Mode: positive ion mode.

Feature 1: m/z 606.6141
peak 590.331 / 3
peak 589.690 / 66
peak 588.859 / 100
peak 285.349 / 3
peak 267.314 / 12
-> The ion is C40H80NO2+. A better scan would help confirm this. Much of the strong signal is not assigned to this ion. Retention time: 64.2 min.

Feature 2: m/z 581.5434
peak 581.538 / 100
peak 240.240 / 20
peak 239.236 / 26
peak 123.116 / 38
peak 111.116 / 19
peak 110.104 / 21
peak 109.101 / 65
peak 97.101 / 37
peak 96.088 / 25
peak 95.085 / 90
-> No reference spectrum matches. No formula scored well. Low-mass fragments fit 123.116 C9H15+, 111.116 C8H15+, 109.101 C8H13+, 97.101 C7H13+, 95.085 C7H11+. Retention time: 63.6 min.

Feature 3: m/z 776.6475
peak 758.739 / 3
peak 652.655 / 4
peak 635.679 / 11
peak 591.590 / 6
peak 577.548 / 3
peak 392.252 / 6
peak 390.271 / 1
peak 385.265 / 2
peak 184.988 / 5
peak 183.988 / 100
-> Best ion formula, uncertain: C44H91NO7P+. A better scan would help confirm this. Retention time: 63.9 min.

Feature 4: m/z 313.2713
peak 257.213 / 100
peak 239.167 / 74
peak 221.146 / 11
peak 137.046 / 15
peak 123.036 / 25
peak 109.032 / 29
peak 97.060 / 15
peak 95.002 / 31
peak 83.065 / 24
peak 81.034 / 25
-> The ion is C19H37O3+. A better scan would help confirm this. Much of the strong signal is not assigned to this ion. Retention time: 63.5 min.

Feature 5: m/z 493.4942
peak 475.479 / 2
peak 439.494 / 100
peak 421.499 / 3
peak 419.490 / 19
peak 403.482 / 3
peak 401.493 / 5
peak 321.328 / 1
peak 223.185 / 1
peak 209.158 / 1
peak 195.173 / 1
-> Best ion formula, uncertain: C33H65O2+. A better scan would help confirm this. Much of the strong signal is not assigned to this ion. Retention time: 65.0 min.

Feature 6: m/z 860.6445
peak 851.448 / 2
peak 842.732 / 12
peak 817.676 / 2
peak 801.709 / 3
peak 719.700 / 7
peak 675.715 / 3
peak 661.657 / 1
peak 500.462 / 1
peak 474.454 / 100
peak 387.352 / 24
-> The ion is C51H91NO7P+. A better scan would help confirm this. Retention time: 63.8 min.

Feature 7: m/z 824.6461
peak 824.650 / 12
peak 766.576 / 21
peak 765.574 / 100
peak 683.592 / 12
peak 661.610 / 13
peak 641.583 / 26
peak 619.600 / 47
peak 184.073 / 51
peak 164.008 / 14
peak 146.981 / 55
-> A weak lead: PC O-38:1, C46H92NO7P, [M+Na]+. Retention time: 64.4 min.
Peaks: m/z 146.981 C2H5NaO4P+ | m/z 164.008 C2H8NNaO4P+ | m/z 765.574 C43H83NaO7P+ | m/z 824.650 precursor

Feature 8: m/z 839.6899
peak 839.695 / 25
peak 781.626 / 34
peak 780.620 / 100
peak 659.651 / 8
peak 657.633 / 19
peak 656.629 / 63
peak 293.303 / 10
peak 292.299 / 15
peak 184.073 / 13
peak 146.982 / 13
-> Likely formula C47H97N2O6P ([M+Na]+, ion C47H97N2NaO6P+). Class: Sphingolipids. Retention time: 64.5 min.
Peaks: m/z 146.982 C2H5NaO4P+ | m/z 292.299 C20H38N+ | m/z 780.620 C44H88NNaO6P+ | m/z 839.695 precursor

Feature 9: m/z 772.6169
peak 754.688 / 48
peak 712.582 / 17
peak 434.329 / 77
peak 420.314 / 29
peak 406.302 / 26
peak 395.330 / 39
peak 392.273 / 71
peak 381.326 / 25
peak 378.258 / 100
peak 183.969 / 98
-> Best ion formula, uncertain: C44H87NO7P+. A better scan would help confirm this. Retention time: 64.3 min.

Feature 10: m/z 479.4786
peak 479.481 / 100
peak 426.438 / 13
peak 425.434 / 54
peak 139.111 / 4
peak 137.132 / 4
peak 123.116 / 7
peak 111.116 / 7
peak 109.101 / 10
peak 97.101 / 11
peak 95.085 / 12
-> Best ion formula, uncertain: C32H63O2+. Retention time: 63.9 min.
Peaks: m/z 95.085 C7H11+ | m/z 97.101 C7H13+ | m/z 109.101 C8H13+ | m/z 111.116 C8H15+ | m/z 123.116 C9H15+ | m/z 137.132 C10H17+ | m/z 139.111 C9H15O+ | m/z 425.434 C28H57O2+ | m/z 479.481 precursor

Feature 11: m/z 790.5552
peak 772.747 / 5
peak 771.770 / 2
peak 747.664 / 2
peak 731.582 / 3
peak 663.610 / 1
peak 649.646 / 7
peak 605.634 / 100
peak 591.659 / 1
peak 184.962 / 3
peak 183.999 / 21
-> The ion is C42H81NO10P+. A better scan would help confirm this. Much of the strong signal is not assigned to this ion. Retention time: 64.8 min.

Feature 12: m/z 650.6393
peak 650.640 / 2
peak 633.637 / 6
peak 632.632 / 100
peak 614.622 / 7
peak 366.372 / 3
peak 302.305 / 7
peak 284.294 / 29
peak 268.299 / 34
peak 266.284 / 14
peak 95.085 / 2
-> A weak lead: Cer 42:1;O2, C42H83NO3, [M+H]+. Retention time: 64.5 min.
Peaks: m/z 266.284 C18H36N+ | m/z 268.299 C18H38N+ | m/z 284.294 C18H38NO+ | m/z 302.305 C18H40NO2+ | m/z 614.622 C42H80NO+ | m/z 632.632 C42H82NO2+ | m/z 650.640 precursor

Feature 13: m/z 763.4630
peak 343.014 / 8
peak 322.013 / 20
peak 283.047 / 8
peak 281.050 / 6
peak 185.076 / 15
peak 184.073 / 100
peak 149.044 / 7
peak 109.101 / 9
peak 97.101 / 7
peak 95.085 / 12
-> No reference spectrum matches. No formula scored well. Low-mass fragments fit 149.044 C5H9O5+, 109.101 C8H13+, 97.101 C7H13+, 95.085 C7H11+. Retention time: 63.5 min.

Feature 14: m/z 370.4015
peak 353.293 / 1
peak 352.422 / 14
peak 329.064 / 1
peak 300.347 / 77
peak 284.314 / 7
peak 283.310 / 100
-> The ion is C24H52NO+. A better scan would help confirm this. Much of the strong signal is not assigned to this ion. Retention time: 64.0 min.

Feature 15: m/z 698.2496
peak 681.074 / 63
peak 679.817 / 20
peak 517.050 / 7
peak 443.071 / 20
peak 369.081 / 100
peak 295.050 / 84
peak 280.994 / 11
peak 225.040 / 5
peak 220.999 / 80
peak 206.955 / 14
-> Reads as siloxane background ion. A better scan would help confirm this. Retention time: 64.0 min.

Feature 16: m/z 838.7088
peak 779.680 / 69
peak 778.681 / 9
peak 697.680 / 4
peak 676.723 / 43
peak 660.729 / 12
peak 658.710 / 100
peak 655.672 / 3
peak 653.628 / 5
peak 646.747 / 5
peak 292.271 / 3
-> The ion is C50H96NO8+. A better scan would help confirm this. Retention time: 64.8 min.

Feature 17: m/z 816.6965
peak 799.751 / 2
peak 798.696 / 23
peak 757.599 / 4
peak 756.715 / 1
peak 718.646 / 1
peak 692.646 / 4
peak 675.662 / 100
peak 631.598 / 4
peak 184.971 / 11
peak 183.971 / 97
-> A weak lead: SM 42:1;O2, C47H95N2O6P, [M+H]+. What was isolated is the M+1 isotope of that ion. Retention time: 64.9 min.

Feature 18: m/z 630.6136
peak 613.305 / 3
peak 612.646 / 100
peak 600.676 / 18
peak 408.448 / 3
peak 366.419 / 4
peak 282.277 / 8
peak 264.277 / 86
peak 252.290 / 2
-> Best ion formula, uncertain: C42H80NO2+. A better scan would help confirm this. Much of the strong signal is not assigned to this ion. Retention time: 63.8 min.

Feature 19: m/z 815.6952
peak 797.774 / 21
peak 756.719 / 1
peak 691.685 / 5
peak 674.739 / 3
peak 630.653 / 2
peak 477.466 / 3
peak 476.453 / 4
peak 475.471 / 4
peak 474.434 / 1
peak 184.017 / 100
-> Best ion formula, uncertain: C47H96N2O6P+. Retention time: 65.1 min.

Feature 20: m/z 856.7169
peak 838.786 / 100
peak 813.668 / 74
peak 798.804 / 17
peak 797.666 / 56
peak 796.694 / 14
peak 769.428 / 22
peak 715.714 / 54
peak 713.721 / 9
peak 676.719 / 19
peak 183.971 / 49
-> Best ion formula, uncertain: C50H98NO9+. A better scan would help confirm this. Retention time: 64.5 min.

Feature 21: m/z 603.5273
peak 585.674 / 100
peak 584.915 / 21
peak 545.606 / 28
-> Best ion formula, uncertain: C37H72NaO4+. A better scan would help confirm this. Retention time: 63.8 min.

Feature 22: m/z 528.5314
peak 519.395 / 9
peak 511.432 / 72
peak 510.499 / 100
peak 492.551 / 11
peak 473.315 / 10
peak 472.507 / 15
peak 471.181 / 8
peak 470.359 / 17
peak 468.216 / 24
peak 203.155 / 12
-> Best ion formula, uncertain: C33H70NO3+. A better scan would help confirm this. Retention time: 65.1 min.

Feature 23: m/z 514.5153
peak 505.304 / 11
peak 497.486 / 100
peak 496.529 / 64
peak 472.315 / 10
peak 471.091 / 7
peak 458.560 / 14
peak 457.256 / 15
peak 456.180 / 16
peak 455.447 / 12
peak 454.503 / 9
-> Best ion formula, uncertain: C32H68NO3+. A better scan would help confirm this. Retention time: 64.0 min.

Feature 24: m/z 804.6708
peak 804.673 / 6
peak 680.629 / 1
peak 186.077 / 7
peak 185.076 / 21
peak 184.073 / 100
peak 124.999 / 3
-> Best ion formula, uncertain: C46H93NO7P+. What was isolated is the M+2 isotope of that ion. Retention time: 64.7 min.

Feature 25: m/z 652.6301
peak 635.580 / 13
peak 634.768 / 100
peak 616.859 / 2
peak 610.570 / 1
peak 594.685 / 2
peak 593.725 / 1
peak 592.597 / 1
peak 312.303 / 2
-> Reads as inorganic or metal-containing ion. Retention time: 64.0 min.

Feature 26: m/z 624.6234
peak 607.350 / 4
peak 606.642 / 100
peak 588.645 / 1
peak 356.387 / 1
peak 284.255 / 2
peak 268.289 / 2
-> The ion is C40H82NO3+. A better scan would help confirm this. Much of the strong signal is not assigned to this ion. Retention time: 64.6 min.

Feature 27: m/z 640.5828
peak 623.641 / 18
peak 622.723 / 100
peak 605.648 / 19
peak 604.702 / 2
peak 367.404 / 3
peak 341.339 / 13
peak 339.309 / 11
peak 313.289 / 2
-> Best ion formula, uncertain: C39H78NO5+. A better scan would help confirm this. Much of the strong signal is not assigned to this ion. Retention time: 63.6 min.

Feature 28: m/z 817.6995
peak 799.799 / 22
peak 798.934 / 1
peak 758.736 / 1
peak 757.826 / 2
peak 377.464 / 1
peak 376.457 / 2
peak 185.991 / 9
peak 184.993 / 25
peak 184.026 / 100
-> Best ion formula, uncertain: C47H96N2O6P+. What was isolated is the M+2 isotope of that ion. Retention time: 63.7 min.

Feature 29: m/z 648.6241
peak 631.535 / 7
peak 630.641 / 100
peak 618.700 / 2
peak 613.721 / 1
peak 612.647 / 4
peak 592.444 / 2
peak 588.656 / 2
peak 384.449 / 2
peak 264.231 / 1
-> Reads as inorganic or metal-containing ion. Retention time: 63.9 min.

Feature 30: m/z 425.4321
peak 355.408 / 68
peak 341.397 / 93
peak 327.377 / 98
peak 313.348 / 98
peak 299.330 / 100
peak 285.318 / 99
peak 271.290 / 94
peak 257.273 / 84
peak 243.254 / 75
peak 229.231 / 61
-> Best ion formula, uncertain: C28H57O2+. Much of the strong signal is not assigned to this ion. Retention time: 64.0 min.

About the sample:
Species: Homo sapiens
Instrument: LTQ Orbitrap Velos
Method: lipidomics, positive mode
Material: Calu-3 2B4 cells
Time: 7 hours
Treatment: mock infection
Data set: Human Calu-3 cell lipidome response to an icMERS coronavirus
